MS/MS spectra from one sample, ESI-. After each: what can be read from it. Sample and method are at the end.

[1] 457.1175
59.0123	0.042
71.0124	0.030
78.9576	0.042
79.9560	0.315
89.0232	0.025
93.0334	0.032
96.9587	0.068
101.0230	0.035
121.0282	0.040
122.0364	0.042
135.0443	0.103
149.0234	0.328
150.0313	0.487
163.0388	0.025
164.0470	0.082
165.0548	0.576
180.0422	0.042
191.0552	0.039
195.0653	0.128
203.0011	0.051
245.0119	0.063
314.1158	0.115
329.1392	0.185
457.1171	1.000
By mass alone: 150.0313 C6H4N3O2-, 122.0364 C5H4N3O-. Collision energy 27.5.

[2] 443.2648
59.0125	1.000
Tentative composition C23H39O8-. The call may need more than this one scan. Collision energy 27.5.

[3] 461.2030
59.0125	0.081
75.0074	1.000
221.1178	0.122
The ion is C21H33O11-. Collision energy 27.5.

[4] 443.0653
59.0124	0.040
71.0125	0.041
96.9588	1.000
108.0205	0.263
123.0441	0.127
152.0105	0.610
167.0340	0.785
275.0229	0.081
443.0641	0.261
C18H19O11S-; most likely C18H20O11S as [M-H]-. No structure assigned. Collision energy 27.5.

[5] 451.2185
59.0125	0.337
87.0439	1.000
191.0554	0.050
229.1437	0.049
Tentative composition C20H35O11-. Collision energy 27.5.

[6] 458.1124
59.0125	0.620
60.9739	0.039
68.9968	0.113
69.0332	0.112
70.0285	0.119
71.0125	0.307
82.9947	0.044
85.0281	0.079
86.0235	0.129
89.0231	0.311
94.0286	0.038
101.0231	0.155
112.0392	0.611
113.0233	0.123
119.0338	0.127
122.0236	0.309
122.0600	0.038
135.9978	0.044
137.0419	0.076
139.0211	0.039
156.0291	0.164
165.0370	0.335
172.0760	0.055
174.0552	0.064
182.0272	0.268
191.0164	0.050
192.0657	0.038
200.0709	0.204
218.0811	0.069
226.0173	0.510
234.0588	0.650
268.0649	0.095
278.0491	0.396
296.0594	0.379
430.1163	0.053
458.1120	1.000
Precursor loses C6H10O5 to 296.0594, C6H12O6 to 278.0491. Collision energy 27.5.

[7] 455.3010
109.0646	0.041
227.2016	0.072 (C14H27O2-)
277.1806	1.000 (C17H25O3-)
278.1832	0.070
279.1965	0.210 (C17H27O3-)
295.1914	0.483 (C17H27O4-)
363.2533	0.159
369.2280	0.452
C25H43O7-; most likely C25H44O7 as [M-H]-. No structure assigned. Collision energy 27.5.

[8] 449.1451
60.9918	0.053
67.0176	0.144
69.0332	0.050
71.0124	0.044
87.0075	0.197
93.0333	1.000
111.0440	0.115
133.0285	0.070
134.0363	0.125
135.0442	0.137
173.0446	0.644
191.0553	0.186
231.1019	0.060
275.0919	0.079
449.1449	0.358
Tentative composition C22H25O10-. The call may need more than this one scan. Collision energy 27.5.

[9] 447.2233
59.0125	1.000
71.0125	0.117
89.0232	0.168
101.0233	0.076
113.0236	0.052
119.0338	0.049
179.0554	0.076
Tentative composition C21H35O10-. The call may need more than this one scan. Collision energy 27.5.

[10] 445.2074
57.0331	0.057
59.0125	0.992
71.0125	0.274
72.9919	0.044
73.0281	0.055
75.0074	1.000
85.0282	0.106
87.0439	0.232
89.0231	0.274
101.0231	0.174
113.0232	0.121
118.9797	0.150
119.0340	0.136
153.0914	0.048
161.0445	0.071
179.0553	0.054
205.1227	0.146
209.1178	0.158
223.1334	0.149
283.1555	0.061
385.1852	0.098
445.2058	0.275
C21H33O10-; most likely C21H34O10 as [M-H]-. No structure assigned. Collision energy 27.5.

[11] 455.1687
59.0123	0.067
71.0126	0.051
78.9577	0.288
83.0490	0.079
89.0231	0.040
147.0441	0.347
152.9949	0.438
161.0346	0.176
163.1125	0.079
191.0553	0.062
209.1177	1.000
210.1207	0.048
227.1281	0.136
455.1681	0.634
No annotation. Collision energy 27.5.

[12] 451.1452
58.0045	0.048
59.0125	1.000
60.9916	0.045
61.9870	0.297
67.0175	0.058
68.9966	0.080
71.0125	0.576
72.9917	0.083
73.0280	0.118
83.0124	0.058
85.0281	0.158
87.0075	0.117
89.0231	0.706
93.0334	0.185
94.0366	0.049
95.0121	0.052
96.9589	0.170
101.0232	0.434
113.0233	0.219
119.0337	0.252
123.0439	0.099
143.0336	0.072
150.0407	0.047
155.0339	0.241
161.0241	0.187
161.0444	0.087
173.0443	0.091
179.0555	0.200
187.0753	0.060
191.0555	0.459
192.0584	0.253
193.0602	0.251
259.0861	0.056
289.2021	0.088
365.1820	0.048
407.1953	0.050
The ion is C18H27O13-. Collision energy 27.5.

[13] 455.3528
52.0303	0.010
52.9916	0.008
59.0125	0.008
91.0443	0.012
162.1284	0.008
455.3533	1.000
Tentative composition C30H47O3-. Collision energy 27.5.

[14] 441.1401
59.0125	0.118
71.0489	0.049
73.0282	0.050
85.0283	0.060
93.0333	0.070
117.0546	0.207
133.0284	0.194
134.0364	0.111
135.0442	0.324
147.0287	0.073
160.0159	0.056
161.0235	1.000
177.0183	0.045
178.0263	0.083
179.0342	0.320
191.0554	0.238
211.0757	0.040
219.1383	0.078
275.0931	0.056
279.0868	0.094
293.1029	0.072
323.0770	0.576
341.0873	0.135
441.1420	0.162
C20H25O11-; most likely C20H26O11 as [M-H]-. No structure assigned. Collision energy 27.5.

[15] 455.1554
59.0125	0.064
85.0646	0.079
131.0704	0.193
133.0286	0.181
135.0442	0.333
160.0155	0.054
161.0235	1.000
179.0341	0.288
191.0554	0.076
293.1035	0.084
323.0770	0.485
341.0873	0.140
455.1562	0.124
C21H27O11-; most likely C21H28O11 as [M-H]-. No structure assigned. Collision energy 27.5.

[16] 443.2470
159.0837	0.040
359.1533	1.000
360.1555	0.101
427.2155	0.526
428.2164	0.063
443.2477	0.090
Formula candidates: C26H36ClN2O2-, score 0.30. Collision energy 27.5.

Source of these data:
Species named by the depositors: Hydrangea macrophylla
MS platform: Q Exactive
Dataset: Reference metabolome of Hydrangea macrophylla, several tissues, redundant spectra removed
